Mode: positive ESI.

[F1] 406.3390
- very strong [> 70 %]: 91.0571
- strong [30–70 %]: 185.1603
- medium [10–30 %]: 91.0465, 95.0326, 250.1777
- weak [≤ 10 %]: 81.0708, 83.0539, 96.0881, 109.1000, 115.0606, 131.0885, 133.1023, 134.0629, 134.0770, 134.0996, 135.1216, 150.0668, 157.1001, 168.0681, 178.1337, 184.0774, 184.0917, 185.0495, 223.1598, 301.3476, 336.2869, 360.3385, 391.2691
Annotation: By mass alone: 133.1023 C10H13+, 81.0708 C6H9+. Observed at 10.3 min.

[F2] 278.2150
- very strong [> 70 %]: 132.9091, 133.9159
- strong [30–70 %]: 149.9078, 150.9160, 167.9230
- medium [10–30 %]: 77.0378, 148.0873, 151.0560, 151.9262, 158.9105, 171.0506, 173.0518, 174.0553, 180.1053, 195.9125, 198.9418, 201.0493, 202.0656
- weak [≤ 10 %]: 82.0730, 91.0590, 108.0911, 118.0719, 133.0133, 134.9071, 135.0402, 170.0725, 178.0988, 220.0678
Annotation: No annotation. Observed at 7.8 min.

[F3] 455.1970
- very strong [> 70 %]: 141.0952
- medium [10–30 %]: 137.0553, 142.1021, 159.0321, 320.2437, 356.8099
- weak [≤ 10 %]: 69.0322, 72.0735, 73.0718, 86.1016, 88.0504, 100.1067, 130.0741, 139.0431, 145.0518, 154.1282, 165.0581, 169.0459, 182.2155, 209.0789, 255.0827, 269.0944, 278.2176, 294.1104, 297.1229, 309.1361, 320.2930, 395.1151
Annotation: By mass alone: 145.0518 C7H5N4+. Observed at 6.4 min.

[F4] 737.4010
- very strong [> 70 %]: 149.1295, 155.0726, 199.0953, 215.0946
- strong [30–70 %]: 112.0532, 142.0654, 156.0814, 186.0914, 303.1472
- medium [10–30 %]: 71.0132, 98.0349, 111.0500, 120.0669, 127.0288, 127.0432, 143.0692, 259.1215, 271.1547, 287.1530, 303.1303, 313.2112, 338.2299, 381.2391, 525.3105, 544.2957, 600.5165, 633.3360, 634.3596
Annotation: By mass alone: 156.0814 C11H10N+, 149.1295 C6H17N2O2+, 142.0654 C10H8N+, 120.0669 C4H10NO3+, 98.0349 C3H4N3O+, 71.0132 C3H3O2+. Observed at 8.1 min.

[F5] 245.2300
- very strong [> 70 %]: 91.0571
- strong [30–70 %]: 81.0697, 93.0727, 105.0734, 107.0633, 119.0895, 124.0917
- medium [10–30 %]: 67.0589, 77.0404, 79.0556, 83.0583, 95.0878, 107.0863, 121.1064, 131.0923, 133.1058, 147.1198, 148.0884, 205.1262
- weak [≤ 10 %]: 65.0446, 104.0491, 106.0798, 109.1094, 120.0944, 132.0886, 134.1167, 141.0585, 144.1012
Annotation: No confident match or formula. Observed at 9.8 min.

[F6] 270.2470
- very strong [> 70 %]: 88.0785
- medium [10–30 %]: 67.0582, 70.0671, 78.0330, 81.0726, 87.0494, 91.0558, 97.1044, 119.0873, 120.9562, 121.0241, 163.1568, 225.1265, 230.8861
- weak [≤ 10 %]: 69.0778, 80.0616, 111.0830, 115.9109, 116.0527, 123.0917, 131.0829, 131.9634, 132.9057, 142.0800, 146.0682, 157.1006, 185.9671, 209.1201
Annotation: Unknown. Observed at 6.4 min.

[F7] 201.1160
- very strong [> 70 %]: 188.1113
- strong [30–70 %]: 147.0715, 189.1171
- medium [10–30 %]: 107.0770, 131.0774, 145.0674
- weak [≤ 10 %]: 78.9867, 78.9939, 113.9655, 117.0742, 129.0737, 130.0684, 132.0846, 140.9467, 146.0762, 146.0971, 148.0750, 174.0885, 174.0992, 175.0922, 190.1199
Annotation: By mass alone: 146.0971 C10H12N+. Observed at 5.4 min.

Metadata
Source: Bacillus velezensis and Rhizoctonia solani
MS platform: Xevo G2 Q-Tof
Study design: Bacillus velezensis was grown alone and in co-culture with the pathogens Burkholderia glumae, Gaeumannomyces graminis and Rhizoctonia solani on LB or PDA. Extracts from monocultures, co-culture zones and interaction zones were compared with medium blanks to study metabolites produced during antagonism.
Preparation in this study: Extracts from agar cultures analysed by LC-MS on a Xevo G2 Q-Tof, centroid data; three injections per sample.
Treatment: co-culture with R. solani
Setting: co-culture zone, pathogen side
Title: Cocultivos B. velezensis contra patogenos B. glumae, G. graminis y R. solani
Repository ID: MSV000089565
